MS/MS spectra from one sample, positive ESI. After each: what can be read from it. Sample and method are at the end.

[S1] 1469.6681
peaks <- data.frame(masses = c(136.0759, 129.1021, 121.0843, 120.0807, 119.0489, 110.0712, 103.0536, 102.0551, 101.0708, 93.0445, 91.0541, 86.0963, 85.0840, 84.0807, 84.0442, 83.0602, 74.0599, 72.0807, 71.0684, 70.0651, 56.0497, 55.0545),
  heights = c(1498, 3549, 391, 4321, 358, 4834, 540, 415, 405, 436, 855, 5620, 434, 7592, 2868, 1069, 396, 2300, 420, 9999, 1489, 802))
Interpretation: Small ions: 136.0759 C8H10NO+, 129.1021 C6H13N2O+, 120.0807 C8H10N+, 110.0712 C5H8N3+, 103.0536 C8H7+, 91.0541 C7H7+, 86.0963 C5H12N+, 84.0807 C5H10N+, 84.0442 C4H6NO+, 83.0602 C4H7N2+, 72.0807 C4H10N+, 70.0651 C4H8N+, 56.0497 C3H6N+, 55.0545 C4H7+. Possible markers: 120.0807 (phenylalanine immonium), 110.0712 (histidine immonium), 86.0963 (leucine or isoleucine immonium). Elutes at 5.2 min.

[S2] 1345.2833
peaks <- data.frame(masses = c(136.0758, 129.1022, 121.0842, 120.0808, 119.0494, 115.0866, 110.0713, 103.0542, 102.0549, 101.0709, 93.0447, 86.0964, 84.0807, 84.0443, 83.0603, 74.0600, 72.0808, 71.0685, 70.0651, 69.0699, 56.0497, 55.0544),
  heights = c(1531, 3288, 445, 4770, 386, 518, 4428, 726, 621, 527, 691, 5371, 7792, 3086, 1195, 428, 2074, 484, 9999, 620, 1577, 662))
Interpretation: Small ions: 136.0758 C8H10NO+, 129.1022 C6H13N2O+, 120.0808 C8H10N+, 115.0866 C5H11N2O+, 110.0713 C5H8N3+, 103.0542 C8H7+, 102.0549 C4H8NO2+, 101.0709 C4H9N2O+, 93.0447 C5H5N2+, 86.0964 C5H12N+, 84.0807 C5H10N+, 84.0443 C4H6NO+, 83.0603 C4H7N2+, 72.0808 C4H10N+, 70.0651 C4H8N+, 69.0699 C5H9+, 56.0497 C3H6N+, 55.0544 C4H7+. Possible markers: 136.0758 (tyrosine immonium), 120.0808 (phenylalanine immonium), 110.0713 (histidine immonium). Elutes at 5.3 min.

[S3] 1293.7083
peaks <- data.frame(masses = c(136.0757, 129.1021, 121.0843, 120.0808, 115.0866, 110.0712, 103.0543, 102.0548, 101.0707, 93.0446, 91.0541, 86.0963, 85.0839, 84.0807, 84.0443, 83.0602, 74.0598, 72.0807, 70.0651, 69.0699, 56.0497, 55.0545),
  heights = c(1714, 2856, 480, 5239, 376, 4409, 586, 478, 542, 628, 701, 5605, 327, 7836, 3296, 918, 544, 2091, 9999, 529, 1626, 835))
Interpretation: Small ions: 136.0757 C8H10NO+, 129.1021 C6H13N2O+, 120.0808 C8H10N+, 110.0712 C5H8N3+, 103.0543 C8H7+, 101.0707 C4H9N2O+, 93.0446 C5H5N2+, 91.0541 C7H7+, 86.0963 C5H12N+, 84.0807 C5H10N+, 84.0443 C4H6NO+, 83.0602 C4H7N2+, 74.0598 C3H8NO+, 72.0807 C4H10N+, 70.0651 C4H8N+, 69.0699 C5H9+, 56.0497 C3H6N+, 55.0545 C4H7+. Possible markers: 136.0757 (tyrosine immonium), 120.0808 (phenylalanine immonium), 110.0712 (histidine immonium). Elutes at 5.2 min.

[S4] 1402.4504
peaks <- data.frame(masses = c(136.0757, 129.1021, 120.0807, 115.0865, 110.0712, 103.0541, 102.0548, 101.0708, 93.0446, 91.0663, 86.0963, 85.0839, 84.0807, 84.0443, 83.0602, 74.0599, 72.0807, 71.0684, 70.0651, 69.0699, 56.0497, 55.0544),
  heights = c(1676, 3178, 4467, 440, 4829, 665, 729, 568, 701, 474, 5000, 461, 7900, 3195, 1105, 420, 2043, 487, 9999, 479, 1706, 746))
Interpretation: Small ions: 136.0757 C8H10NO+, 129.1021 C6H13N2O+, 120.0807 C8H10N+, 110.0712 C5H8N3+, 103.0541 C8H7+, 102.0548 C4H8NO2+, 101.0708 C4H9N2O+, 93.0446 C5H5N2+, 86.0963 C5H12N+, 84.0807 C5H10N+, 84.0443 C4H6NO+, 83.0602 C4H7N2+, 72.0807 C4H10N+, 70.0651 C4H8N+, 56.0497 C3H6N+, 55.0544 C4H7+. Possible markers: 136.0757 (tyrosine immonium), 120.0807 (phenylalanine immonium), 110.0712 (histidine immonium). Elutes at 5.3 min.

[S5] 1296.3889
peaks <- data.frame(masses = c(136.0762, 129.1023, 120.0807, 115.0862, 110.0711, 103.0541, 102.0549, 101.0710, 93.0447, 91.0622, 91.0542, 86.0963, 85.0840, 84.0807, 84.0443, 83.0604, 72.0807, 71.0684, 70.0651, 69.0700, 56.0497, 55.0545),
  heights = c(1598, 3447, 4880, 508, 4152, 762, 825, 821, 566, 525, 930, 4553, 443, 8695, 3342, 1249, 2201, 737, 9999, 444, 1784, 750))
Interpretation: Small ions: 129.1023 C6H13N2O+, 120.0807 C8H10N+, 115.0862 C5H11N2O+, 110.0711 C5H8N3+, 103.0541 C8H7+, 102.0549 C4H8NO2+, 101.0710 C4H9N2O+, 93.0447 C5H5N2+, 91.0542 C7H7+, 86.0963 C5H12N+, 84.0807 C5H10N+, 84.0443 C4H6NO+, 83.0604 C4H7N2+, 72.0807 C4H10N+, 70.0651 C4H8N+, 56.0497 C3H6N+, 55.0545 C4H7+. Possible markers: 120.0807 (phenylalanine immonium), 110.0711 (histidine immonium), 86.0963 (leucine or isoleucine immonium). Elutes at 5.2 min.

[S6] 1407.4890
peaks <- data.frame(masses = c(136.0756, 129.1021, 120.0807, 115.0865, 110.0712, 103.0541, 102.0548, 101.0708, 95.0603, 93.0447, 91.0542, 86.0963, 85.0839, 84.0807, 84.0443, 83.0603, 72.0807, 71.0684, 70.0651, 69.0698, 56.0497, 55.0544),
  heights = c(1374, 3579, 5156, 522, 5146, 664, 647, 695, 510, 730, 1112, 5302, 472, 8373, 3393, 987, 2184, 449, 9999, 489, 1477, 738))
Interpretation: Small ions: 136.0756 C8H10NO+, 129.1021 C6H13N2O+, 120.0807 C8H10N+, 115.0865 C5H11N2O+, 110.0712 C5H8N3+, 103.0541 C8H7+, 102.0548 C4H8NO2+, 101.0708 C4H9N2O+, 95.0603 C5H7N2+, 93.0447 C5H5N2+, 91.0542 C7H7+, 86.0963 C5H12N+, 84.0807 C5H10N+, 84.0443 C4H6NO+, 83.0603 C4H7N2+, 72.0807 C4H10N+, 70.0651 C4H8N+, 56.0497 C3H6N+, 55.0544 C4H7+. Possible markers: 120.0807 (phenylalanine immonium), 110.0712 (histidine immonium), 86.0963 (leucine or isoleucine immonium). Elutes at 5.2 min.

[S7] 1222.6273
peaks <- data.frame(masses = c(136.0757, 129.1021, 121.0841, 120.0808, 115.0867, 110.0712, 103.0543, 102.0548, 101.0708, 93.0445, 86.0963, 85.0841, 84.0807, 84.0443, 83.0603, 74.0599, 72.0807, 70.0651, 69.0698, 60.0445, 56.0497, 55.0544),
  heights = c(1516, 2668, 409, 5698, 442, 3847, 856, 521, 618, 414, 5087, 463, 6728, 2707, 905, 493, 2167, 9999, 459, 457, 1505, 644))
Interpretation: Small ions: 136.0757 C8H10NO+, 129.1021 C6H13N2O+, 120.0808 C8H10N+, 110.0712 C5H8N3+, 103.0543 C8H7+, 102.0548 C4H8NO2+, 101.0708 C4H9N2O+, 86.0963 C5H12N+, 84.0807 C5H10N+, 84.0443 C4H6NO+, 83.0603 C4H7N2+, 72.0807 C4H10N+, 70.0651 C4H8N+, 56.0497 C3H6N+, 55.0544 C4H7+. Possible markers: 136.0757 (tyrosine immonium), 120.0808 (phenylalanine immonium), 110.0712 (histidine immonium). Elutes at 5.2 min.

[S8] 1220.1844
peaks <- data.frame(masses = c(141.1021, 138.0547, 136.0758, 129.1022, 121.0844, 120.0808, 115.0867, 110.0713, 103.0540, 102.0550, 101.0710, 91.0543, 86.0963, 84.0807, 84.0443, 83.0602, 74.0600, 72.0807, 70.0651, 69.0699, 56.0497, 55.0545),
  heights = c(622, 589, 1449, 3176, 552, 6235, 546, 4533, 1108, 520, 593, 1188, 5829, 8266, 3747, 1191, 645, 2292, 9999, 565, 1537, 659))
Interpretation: Small ions: 141.1021 C7H13N2O+, 138.0547 C7H8NO2+, 136.0758 C8H10NO+, 129.1022 C6H13N2O+, 120.0808 C8H10N+, 115.0867 C5H11N2O+, 110.0713 C5H8N3+, 103.0540 C8H7+, 102.0550 C4H8NO2+, 101.0710 C4H9N2O+, 91.0543 C7H7+, 86.0963 C5H12N+, 84.0807 C5H10N+, 84.0443 C4H6NO+, 83.0602 C4H7N2+, 74.0600 C3H8NO+, 72.0807 C4H10N+, 70.0651 C4H8N+, 69.0699 C5H9+, 56.0497 C3H6N+, 55.0545 C4H7+. Possible markers: 120.0808 (phenylalanine immonium), 110.0713 (histidine immonium), 86.0963 (leucine or isoleucine immonium). Elutes at 5.3 min.

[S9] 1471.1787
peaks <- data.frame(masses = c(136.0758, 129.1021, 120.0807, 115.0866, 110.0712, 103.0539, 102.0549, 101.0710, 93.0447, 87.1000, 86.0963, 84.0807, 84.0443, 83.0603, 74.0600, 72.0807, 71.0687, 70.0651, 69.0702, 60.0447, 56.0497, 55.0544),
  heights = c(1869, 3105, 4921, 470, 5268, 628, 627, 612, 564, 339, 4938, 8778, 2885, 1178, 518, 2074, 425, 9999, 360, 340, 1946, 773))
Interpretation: Small ions: 136.0758 C8H10NO+, 129.1021 C6H13N2O+, 120.0807 C8H10N+, 110.0712 C5H8N3+, 103.0539 C8H7+, 102.0549 C4H8NO2+, 101.0710 C4H9N2O+, 93.0447 C5H5N2+, 86.0963 C5H12N+, 84.0807 C5H10N+, 84.0443 C4H6NO+, 83.0603 C4H7N2+, 74.0600 C3H8NO+, 72.0807 C4H10N+, 70.0651 C4H8N+, 56.0497 C3H6N+, 55.0544 C4H7+. Possible markers: 136.0758 (tyrosine immonium), 120.0807 (phenylalanine immonium), 110.0712 (histidine immonium). Elutes at 5.3 min.

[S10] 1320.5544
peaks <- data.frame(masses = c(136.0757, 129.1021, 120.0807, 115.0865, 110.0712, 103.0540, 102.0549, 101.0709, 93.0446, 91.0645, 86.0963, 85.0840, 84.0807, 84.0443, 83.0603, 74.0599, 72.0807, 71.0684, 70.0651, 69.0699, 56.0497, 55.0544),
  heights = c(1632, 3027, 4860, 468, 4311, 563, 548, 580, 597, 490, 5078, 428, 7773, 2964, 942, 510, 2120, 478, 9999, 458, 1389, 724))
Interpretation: Small ions: 136.0757 C8H10NO+, 129.1021 C6H13N2O+, 120.0807 C8H10N+, 110.0712 C5H8N3+, 103.0540 C8H7+, 102.0549 C4H8NO2+, 101.0709 C4H9N2O+, 93.0446 C5H5N2+, 86.0963 C5H12N+, 84.0807 C5H10N+, 84.0443 C4H6NO+, 83.0603 C4H7N2+, 74.0599 C3H8NO+, 72.0807 C4H10N+, 70.0651 C4H8N+, 56.0497 C3H6N+, 55.0544 C4H7+. Possible markers: 136.0757 (tyrosine immonium), 120.0807 (phenylalanine immonium), 110.0712 (histidine immonium). Elutes at 5.2 min.

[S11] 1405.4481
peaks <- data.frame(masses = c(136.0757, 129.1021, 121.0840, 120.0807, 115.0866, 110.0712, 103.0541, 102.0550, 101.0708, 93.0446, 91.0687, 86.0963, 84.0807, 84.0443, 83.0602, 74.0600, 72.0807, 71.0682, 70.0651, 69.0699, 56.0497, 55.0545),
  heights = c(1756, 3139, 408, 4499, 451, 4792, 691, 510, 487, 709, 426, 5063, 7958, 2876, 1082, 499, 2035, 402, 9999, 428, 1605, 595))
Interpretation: Small ions: 136.0757 C8H10NO+, 129.1021 C6H13N2O+, 120.0807 C8H10N+, 110.0712 C5H8N3+, 103.0541 C8H7+, 102.0550 C4H8NO2+, 93.0446 C5H5N2+, 86.0963 C5H12N+, 84.0807 C5H10N+, 84.0443 C4H6NO+, 83.0602 C4H7N2+, 72.0807 C4H10N+, 70.0651 C4H8N+, 56.0497 C3H6N+, 55.0545 C4H7+. Possible markers: 136.0757 (tyrosine immonium), 120.0807 (phenylalanine immonium), 110.0712 (histidine immonium). Elutes at 5.2 min.

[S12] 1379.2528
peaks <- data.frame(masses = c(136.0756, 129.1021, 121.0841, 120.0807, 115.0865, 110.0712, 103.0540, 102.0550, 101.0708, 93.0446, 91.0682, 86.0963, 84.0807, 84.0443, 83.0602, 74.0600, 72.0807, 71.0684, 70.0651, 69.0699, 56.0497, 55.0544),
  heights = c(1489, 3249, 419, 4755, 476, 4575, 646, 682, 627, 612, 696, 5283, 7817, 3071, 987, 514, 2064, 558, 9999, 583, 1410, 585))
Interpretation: Small ions: 136.0756 C8H10NO+, 129.1021 C6H13N2O+, 120.0807 C8H10N+, 110.0712 C5H8N3+, 103.0540 C8H7+, 102.0550 C4H8NO2+, 101.0708 C4H9N2O+, 93.0446 C5H5N2+, 86.0963 C5H12N+, 84.0807 C5H10N+, 84.0443 C4H6NO+, 83.0602 C4H7N2+, 74.0600 C3H8NO+, 72.0807 C4H10N+, 70.0651 C4H8N+, 69.0699 C5H9+, 56.0497 C3H6N+, 55.0544 C4H7+. Possible markers: 120.0807 (phenylalanine immonium), 110.0712 (histidine immonium), 86.0963 (leucine or isoleucine immonium). Elutes at 5.2 min.

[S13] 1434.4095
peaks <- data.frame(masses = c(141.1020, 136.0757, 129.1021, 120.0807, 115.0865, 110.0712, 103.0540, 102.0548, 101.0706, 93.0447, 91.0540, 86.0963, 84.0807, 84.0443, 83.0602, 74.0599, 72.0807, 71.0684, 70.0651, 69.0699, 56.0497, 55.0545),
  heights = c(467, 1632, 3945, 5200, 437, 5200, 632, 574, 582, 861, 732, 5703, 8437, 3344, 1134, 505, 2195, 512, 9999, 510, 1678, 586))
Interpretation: Small ions: 136.0757 C8H10NO+, 129.1021 C6H13N2O+, 120.0807 C8H10N+, 110.0712 C5H8N3+, 103.0540 C8H7+, 102.0548 C4H8NO2+, 101.0706 C4H9N2O+, 93.0447 C5H5N2+, 91.0540 C7H7+, 86.0963 C5H12N+, 84.0807 C5H10N+, 84.0443 C4H6NO+, 83.0602 C4H7N2+, 74.0599 C3H8NO+, 72.0807 C4H10N+, 70.0651 C4H8N+, 69.0699 C5H9+, 56.0497 C3H6N+, 55.0545 C4H7+. Possible markers: 136.0757 (tyrosine immonium), 120.0807 (phenylalanine immonium), 110.0712 (histidine immonium). Elutes at 5.2 min.

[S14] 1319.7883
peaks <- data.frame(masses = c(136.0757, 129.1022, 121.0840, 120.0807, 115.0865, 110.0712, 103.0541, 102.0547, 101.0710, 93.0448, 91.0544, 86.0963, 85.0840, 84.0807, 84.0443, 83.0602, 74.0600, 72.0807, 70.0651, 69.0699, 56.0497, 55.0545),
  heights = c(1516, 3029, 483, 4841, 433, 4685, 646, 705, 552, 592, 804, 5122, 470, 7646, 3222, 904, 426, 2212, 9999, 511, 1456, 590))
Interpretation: Small ions: 136.0757 C8H10NO+, 129.1022 C6H13N2O+, 120.0807 C8H10N+, 110.0712 C5H8N3+, 103.0541 C8H7+, 102.0547 C4H8NO2+, 101.0710 C4H9N2O+, 93.0448 C5H5N2+, 91.0544 C7H7+, 86.0963 C5H12N+, 84.0807 C5H10N+, 84.0443 C4H6NO+, 83.0602 C4H7N2+, 72.0807 C4H10N+, 70.0651 C4H8N+, 69.0699 C5H9+, 56.0497 C3H6N+, 55.0545 C4H7+. Possible markers: 136.0757 (tyrosine immonium), 120.0807 (phenylalanine immonium), 110.0712 (histidine immonium). Elutes at 5.2 min.

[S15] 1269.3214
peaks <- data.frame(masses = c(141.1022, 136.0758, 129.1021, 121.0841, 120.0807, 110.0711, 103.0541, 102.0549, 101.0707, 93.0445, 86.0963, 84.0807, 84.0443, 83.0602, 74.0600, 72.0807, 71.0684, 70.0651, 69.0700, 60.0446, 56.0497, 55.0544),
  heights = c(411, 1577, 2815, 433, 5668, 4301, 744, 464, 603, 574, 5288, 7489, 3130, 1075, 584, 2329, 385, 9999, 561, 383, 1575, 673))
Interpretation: Small ions: 136.0758 C8H10NO+, 129.1021 C6H13N2O+, 120.0807 C8H10N+, 110.0711 C5H8N3+, 103.0541 C8H7+, 101.0707 C4H9N2O+, 93.0445 C5H5N2+, 86.0963 C5H12N+, 84.0807 C5H10N+, 84.0443 C4H6NO+, 83.0602 C4H7N2+, 74.0600 C3H8NO+, 72.0807 C4H10N+, 70.0651 C4H8N+, 69.0700 C5H9+, 56.0497 C3H6N+, 55.0544 C4H7+. Possible markers: 136.0758 (tyrosine immonium), 120.0807 (phenylalanine immonium), 110.0711 (histidine immonium). Elutes at 5.2 min.

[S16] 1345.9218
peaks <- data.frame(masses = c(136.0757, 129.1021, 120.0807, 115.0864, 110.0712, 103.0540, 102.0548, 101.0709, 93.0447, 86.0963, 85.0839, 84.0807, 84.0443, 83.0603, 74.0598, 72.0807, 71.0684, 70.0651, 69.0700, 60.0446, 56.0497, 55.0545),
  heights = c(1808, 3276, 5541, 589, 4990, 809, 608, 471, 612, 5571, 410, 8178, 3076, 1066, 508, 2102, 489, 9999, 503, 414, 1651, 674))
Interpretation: Small ions: 136.0757 C8H10NO+, 129.1021 C6H13N2O+, 120.0807 C8H10N+, 115.0864 C5H11N2O+, 110.0712 C5H8N3+, 103.0540 C8H7+, 102.0548 C4H8NO2+, 93.0447 C5H5N2+, 86.0963 C5H12N+, 84.0807 C5H10N+, 84.0443 C4H6NO+, 83.0603 C4H7N2+, 74.0598 C3H8NO+, 72.0807 C4H10N+, 70.0651 C4H8N+, 69.0700 C5H9+, 56.0497 C3H6N+, 55.0545 C4H7+. Possible markers: 136.0757 (tyrosine immonium), 120.0807 (phenylalanine immonium), 110.0712 (histidine immonium). Elutes at 5.2 min.

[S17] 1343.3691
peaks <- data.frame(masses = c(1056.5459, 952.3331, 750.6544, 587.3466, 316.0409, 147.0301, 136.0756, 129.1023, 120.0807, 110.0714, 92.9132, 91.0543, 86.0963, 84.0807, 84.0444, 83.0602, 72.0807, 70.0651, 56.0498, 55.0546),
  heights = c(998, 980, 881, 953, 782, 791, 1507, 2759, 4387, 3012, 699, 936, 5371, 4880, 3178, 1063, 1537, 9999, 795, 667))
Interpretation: Small ions: 136.0756 C8H10NO+, 129.1023 C6H13N2O+, 120.0807 C8H10N+, 110.0714 C5H8N3+, 91.0543 C7H7+, 86.0963 C5H12N+, 84.0807 C5H10N+, 84.0444 C4H6NO+, 83.0602 C4H7N2+, 72.0807 C4H10N+, 70.0651 C4H8N+, 56.0498 C3H6N+, 55.0546 C4H7+. Possible markers: 136.0756 (tyrosine immonium), 120.0807 (phenylalanine immonium), 110.0714 (histidine immonium). Elutes at 5.2 min.

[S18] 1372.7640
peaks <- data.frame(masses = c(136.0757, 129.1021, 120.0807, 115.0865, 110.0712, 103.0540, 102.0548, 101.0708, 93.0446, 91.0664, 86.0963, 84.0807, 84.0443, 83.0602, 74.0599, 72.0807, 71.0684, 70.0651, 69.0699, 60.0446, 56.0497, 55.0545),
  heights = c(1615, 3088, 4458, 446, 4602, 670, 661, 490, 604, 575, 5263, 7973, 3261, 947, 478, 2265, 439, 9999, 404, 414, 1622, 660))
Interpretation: Small ions: 136.0757 C8H10NO+, 129.1021 C6H13N2O+, 120.0807 C8H10N+, 110.0712 C5H8N3+, 103.0540 C8H7+, 102.0548 C4H8NO2+, 93.0446 C5H5N2+, 86.0963 C5H12N+, 84.0807 C5H10N+, 84.0443 C4H6NO+, 83.0602 C4H7N2+, 72.0807 C4H10N+, 70.0651 C4H8N+, 56.0497 C3H6N+, 55.0545 C4H7+. Possible markers: 136.0757 (tyrosine immonium), 120.0807 (phenylalanine immonium), 110.0712 (histidine immonium). Elutes at 5.3 min.

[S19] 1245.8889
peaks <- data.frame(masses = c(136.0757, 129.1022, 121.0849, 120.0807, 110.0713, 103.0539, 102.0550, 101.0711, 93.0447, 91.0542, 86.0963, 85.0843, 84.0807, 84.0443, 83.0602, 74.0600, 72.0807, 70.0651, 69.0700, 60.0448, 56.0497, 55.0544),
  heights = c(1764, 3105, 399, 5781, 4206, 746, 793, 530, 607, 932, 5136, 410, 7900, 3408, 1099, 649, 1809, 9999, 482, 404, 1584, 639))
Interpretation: Small ions: 136.0757 C8H10NO+, 129.1022 C6H13N2O+, 120.0807 C8H10N+, 110.0713 C5H8N3+, 103.0539 C8H7+, 102.0550 C4H8NO2+, 101.0711 C4H9N2O+, 93.0447 C5H5N2+, 91.0542 C7H7+, 86.0963 C5H12N+, 84.0807 C5H10N+, 84.0443 C4H6NO+, 83.0602 C4H7N2+, 74.0600 C3H8NO+, 72.0807 C4H10N+, 70.0651 C4H8N+, 56.0497 C3H6N+, 55.0544 C4H7+. Possible markers: 136.0757 (tyrosine immonium), 120.0807 (phenylalanine immonium), 110.0713 (histidine immonium). Elutes at 5.3 min.

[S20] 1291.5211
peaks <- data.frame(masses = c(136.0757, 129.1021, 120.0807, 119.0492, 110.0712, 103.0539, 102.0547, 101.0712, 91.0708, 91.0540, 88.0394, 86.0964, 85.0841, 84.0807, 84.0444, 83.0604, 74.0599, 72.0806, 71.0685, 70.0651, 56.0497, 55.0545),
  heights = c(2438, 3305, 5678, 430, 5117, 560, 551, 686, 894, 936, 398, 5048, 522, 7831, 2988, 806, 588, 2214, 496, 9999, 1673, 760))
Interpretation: Small ions: 136.0757 C8H10NO+, 129.1021 C6H13N2O+, 120.0807 C8H10N+, 110.0712 C5H8N3+, 103.0539 C8H7+, 102.0547 C4H8NO2+, 101.0712 C4H9N2O+, 91.0540 C7H7+, 86.0964 C5H12N+, 84.0807 C5H10N+, 84.0444 C4H6NO+, 83.0604 C4H7N2+, 74.0599 C3H8NO+, 72.0806 C4H10N+, 70.0651 C4H8N+, 56.0497 C3H6N+, 55.0545 C4H7+. Possible markers: 136.0757 (tyrosine immonium), 120.0807 (phenylalanine immonium), 110.0712 (histidine immonium). Elutes at 5.3 min.

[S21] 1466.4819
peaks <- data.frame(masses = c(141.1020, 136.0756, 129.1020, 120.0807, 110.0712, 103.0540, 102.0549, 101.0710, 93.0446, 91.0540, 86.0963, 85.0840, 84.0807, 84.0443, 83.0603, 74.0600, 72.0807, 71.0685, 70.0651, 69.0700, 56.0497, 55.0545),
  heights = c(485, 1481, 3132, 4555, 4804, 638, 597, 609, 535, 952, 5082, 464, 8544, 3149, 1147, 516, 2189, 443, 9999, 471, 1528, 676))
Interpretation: Small ions: 136.0756 C8H10NO+, 129.1020 C6H13N2O+, 120.0807 C8H10N+, 110.0712 C5H8N3+, 103.0540 C8H7+, 102.0549 C4H8NO2+, 101.0710 C4H9N2O+, 93.0446 C5H5N2+, 91.0540 C7H7+, 86.0963 C5H12N+, 84.0807 C5H10N+, 84.0443 C4H6NO+, 83.0603 C4H7N2+, 74.0600 C3H8NO+, 72.0807 C4H10N+, 70.0651 C4H8N+, 56.0497 C3H6N+, 55.0545 C4H7+. Possible markers: 120.0807 (phenylalanine immonium), 110.0712 (histidine immonium), 86.0963 (leucine or isoleucine immonium). Elutes at 5.2 min.

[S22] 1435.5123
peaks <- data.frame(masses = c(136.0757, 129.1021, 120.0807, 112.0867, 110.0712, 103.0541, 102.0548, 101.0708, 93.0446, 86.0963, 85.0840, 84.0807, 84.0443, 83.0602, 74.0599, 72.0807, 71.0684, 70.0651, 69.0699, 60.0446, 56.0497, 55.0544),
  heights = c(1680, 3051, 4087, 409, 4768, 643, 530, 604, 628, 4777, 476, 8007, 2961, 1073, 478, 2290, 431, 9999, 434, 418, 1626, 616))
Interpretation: Small ions: 136.0757 C8H10NO+, 129.1021 C6H13N2O+, 120.0807 C8H10N+, 110.0712 C5H8N3+, 103.0541 C8H7+, 102.0548 C4H8NO2+, 101.0708 C4H9N2O+, 93.0446 C5H5N2+, 86.0963 C5H12N+, 84.0807 C5H10N+, 84.0443 C4H6NO+, 83.0602 C4H7N2+, 72.0807 C4H10N+, 70.0651 C4H8N+, 56.0497 C3H6N+, 55.0544 C4H7+. Possible markers: 136.0757 (tyrosine immonium), 120.0807 (phenylalanine immonium), 110.0712 (histidine immonium). Elutes at 5.2 min.

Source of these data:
Organism: Mus musculus
Acquired on: Q Exactive
Sample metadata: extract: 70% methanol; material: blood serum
Study: BAAT knockout mouse metabolome
